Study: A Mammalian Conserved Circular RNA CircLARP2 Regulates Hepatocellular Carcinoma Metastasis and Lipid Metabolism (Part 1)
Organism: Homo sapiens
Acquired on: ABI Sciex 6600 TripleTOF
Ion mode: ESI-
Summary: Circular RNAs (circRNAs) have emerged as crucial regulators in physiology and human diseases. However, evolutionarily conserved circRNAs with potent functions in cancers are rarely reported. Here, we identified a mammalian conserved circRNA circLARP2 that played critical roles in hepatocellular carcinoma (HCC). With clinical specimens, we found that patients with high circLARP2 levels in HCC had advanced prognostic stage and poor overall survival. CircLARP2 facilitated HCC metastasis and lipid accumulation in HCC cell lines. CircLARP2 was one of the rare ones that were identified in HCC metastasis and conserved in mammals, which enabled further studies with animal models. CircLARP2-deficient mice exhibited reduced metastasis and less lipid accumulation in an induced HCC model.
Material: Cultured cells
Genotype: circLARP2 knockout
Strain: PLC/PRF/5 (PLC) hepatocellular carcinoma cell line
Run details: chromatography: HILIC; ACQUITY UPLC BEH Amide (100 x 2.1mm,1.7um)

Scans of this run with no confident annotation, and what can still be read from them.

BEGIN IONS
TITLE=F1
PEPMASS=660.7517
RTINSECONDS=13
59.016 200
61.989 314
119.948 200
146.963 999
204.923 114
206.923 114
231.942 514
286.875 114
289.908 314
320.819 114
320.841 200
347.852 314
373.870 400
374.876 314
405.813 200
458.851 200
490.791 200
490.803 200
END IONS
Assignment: Likely inorganic or metal-containing ion.

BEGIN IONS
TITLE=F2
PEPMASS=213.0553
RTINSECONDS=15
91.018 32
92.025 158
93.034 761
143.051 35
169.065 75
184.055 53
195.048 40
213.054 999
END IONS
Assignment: [M-H]- of C13H10O3; a weak lead is 4,4'-Dihydroxybenzophenone, O=C(c1ccc(O)cc1)c1ccc(O)cc1 or something close to it. Likely class: Benzene and substituted derivatives.
Ranked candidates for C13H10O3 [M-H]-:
  4,4'-Dihydroxybenzophenone, O=C(c1ccc(O)cc1)c1ccc(O)cc1 0.37
  (3-hydroxyphenyl)-(4-hydroxyphenyl)methanone, O=C(c1ccc(O)cc1)c1cccc(O)c1 0.25
  other 0.38
Peaks:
  93.034 C6H5O-
  143.051 C10H7O- (loss of C3H2O2)
  169.065 C12H9O- (loss of CO2)
  213.054 C13H9O3- precursor

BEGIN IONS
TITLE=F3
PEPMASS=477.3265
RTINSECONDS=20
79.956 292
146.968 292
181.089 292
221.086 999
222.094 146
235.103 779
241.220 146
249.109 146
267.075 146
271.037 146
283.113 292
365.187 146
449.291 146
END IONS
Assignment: Ion formula probably C28H45O6-. A better scan would help confirm this. Much of the strong signal is not assigned to this ion.

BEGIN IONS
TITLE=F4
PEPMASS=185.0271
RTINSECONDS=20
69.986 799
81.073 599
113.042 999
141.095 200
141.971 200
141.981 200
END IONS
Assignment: Ion formula probably C8H9O3S-. A better scan would help confirm this. Much of the strong signal is not assigned to this ion. The spectrum may be mixed.

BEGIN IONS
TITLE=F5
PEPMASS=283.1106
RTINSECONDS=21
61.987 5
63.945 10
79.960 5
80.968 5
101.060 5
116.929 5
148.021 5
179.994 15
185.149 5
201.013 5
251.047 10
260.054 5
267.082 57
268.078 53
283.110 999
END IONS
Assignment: Ion formula probably C16H15N2O3-. A better scan would help confirm this.

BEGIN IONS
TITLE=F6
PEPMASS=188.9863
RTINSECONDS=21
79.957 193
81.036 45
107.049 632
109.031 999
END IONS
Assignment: Ion formula C6H5O5S-; adduct and structure open. A better scan would help confirm this. Much of the strong signal is not assigned to this ion.

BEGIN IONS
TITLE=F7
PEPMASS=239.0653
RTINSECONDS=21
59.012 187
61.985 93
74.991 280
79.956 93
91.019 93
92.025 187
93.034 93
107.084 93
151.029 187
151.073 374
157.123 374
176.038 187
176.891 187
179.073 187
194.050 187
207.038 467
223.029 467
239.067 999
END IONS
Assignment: Ion formula C10H11N2O5-; adduct and structure open. A better scan would help confirm this. Much of the strong signal is not assigned to this ion.

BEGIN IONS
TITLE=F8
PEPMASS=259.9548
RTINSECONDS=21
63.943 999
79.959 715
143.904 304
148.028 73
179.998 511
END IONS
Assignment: Likely inorganic or metal-containing ion.

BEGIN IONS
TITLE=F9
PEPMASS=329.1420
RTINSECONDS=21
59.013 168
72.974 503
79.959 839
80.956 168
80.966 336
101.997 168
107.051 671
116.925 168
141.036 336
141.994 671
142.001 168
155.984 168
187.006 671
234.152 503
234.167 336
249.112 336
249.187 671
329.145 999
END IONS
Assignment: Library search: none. Candidate ion formulas, none certain: C16H25O5S-, score 0.17. Precursor loses SO3 to 249.187. Fragments with one fitting formula: 59.013 C2H3O2-.

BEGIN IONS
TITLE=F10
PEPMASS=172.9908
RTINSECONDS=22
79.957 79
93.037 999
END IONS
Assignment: Ion formula C6H5O4S-; adduct and structure open. A better scan would help confirm this. Much of the strong signal is not assigned to this ion.

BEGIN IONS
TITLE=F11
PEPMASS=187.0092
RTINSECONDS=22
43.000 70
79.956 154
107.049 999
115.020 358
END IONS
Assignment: [M-H]- of C7H8O4S, probably p-Cresol sulfate, Cc1ccc(OS(=O)(=O)O)cc1. Likely class: Organic sulfuric acids and derivatives.
Ranked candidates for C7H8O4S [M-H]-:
  p-Cresol sulfate, Cc1ccc(OS(=O)(=O)O)cc1 0.70
  o-cresol sulfate, Cc1ccccc1OS(=O)(=O)O 0.05
  other 0.25
Peaks:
  107.049 C7H7O- (piece *Oc1ccc(C)cc1)

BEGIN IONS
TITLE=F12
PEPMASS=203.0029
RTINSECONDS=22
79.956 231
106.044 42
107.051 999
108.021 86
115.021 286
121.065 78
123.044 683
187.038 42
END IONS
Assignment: Likely formula C7H8O5S ([M-H]-, ion C7H7O5S-).
Peaks:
  107.051 C7H7O- (loss of O4S)
  115.021 C5H7OS- (loss of C2O4)
  123.044 C7H7O2- (loss of SO3)

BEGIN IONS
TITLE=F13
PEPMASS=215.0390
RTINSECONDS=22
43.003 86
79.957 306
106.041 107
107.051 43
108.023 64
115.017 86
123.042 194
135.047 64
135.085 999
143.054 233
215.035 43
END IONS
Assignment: Likely formula C9H12O4S ([M-H]-, ion C9H11O4S-). Much of the strong signal is not assigned to this ion.

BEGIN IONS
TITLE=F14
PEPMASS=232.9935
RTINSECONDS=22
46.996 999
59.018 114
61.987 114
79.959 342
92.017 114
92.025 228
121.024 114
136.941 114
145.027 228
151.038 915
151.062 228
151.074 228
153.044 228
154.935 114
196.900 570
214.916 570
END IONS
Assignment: Ion formula probably C8H7O6S-. The selected precursor is its M+2 isotope peak. The spectrum may be mixed.

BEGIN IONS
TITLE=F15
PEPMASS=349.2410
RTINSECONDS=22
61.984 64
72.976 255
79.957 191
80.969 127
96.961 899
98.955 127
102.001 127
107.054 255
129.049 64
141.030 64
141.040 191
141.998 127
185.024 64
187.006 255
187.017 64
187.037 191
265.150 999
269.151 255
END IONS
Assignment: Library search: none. Candidate ion formulas, none certain: C18H37O4S-, score 0.36. Fragments with one fitting formula: 141.030 C5H5N2O3-.

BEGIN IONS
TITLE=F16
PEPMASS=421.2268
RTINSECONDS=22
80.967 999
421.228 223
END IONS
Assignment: Ion formula C20H37O7S-; adduct and structure open. A better scan would help confirm this. Much of the strong signal is not assigned to this ion.

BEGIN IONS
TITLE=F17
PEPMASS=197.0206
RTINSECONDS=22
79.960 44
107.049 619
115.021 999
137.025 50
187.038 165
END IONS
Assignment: Ion formula C7H5N2O5-; adduct and structure open. A better scan would help confirm this. Much of the strong signal is not assigned to this ion.

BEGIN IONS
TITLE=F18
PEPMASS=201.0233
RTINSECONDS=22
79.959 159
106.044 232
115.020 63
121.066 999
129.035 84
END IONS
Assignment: Likely formula C8H10O4S ([M-H]-, ion C8H9O4S-).
Ranked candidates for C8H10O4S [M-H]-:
  4-ethylphenyl hydrogen sulfate, CCc1ccc(OS(=O)(=O)O)cc1 0.20
  3-ethylphenyl sulfate, CCc1cccc(OS(=O)(=O)O)c1 0.05
  2,5-dimethylphenyl hydrogen sulfate, Cc1ccc(C)c(OS(=O)(=O)O)c1 0.03
  other 0.72
Peaks:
  121.066 C8H9O- (loss of SO3)

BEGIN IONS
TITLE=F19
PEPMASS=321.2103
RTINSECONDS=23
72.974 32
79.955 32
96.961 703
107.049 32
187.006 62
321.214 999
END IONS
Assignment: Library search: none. Candidate ion formulas, none certain: C16H33O4S-, score 0.52. Top candidate: [M-H]- of C16H34O4S. Assuming C16H33O4S-: fragment formulas: 107.049 C7H7O-, 96.961 HO4S-, 72.974 C2HOS-.

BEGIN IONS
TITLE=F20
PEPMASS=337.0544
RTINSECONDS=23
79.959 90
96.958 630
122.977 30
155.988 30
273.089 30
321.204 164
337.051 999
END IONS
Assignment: Ion formula probably C19H13O4S-. The spectrum may be mixed.

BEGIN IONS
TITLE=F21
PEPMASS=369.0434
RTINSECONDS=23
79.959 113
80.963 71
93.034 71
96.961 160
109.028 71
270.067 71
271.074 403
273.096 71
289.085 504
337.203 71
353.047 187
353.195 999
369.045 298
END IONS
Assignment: Ion formula probably C19H13O6S-.

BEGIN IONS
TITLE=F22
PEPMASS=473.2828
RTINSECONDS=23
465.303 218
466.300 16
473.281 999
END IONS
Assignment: Ion formula probably C28H42O4P-. A better scan would help confirm this.

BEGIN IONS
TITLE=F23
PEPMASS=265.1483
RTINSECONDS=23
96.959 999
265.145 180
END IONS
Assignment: [M-H]- of C12H26O4S: Dodecyl sulfate, CCCCCCCCCCCCOS(=O)(=O)O, or an isomer much like it. Likely class: Organic sulfuric acids and derivatives.
Ranked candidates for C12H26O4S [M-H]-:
  Dodecyl sulfate, CCCCCCCCCCCCOS(=O)(=O)O 0.91
  other 0.09
Peaks:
  96.959 HO4S-
  265.145 C12H25O4S- precursor

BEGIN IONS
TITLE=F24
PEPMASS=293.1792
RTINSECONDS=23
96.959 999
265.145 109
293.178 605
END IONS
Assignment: Likely formula C14H30O4S ([M-H]-, ion C14H29O4S-). Likely class: Organic sulfuric acids and derivatives.
Ranked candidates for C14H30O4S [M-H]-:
  sodium-tetradecyl-sulfate, CCCCC(CC)CCC(CC(C)C)OS(=O)(=O)O 0.16
  Myristyl sulfate, CCCCCCCCCCCCCCOS(=O)(=O)O 0.04
  other 0.80
Peaks:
  96.959 HO4S-
  265.145 C12H25O4S- (loss of C2H4)
  293.178 C14H29O4S- precursor

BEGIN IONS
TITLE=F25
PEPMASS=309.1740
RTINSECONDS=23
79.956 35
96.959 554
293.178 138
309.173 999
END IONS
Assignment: [M-H]- of C14H30O5S; probably C12-ae1s (tentative), CCCCCCCCCCCCOCCOS(=O)(=O)O or a near isomer. Likely class: Organic sulfuric acids and derivatives.
Ranked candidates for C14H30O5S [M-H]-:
  C12-ae1s (tentative), CCCCCCCCCCCCOCCOS(=O)(=O)O 0.80
  other 0.20
Peaks:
  96.959 HO4S-
  309.173 C14H29O5S- precursor
